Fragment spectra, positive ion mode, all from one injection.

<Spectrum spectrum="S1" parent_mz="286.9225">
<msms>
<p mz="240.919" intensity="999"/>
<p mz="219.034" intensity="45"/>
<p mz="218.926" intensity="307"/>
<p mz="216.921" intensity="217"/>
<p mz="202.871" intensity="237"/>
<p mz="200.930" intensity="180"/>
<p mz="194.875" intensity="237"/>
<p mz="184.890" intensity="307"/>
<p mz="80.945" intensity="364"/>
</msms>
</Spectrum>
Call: Likely inorganic or metal-containing ion. A better scan would help confirm this. RT = 9.1 min

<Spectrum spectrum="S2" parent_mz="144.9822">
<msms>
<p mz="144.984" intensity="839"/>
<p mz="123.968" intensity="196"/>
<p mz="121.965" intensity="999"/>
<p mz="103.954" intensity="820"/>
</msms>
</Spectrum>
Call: Likely inorganic or metal-containing ion. RT = 9.0 min

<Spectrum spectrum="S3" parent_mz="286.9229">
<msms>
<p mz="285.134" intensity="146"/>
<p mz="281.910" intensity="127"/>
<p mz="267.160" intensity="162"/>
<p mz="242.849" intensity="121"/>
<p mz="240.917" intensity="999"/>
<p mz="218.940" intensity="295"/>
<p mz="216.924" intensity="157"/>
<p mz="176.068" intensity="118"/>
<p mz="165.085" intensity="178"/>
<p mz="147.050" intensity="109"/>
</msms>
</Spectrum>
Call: Likely inorganic or metal-containing ion. A better scan would help confirm this. RT = 9.2 min

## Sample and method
Sample origin: Homo sapiens
Instrument: maXis
Extract: ethanol-water 1:1
Method: C18 reverse phase, ESI positive, maXis
Material: facial skin swab
Clinical group: healthy
Dataset: Shiseido skin samples
Keywords: skin, beauty products
Accession: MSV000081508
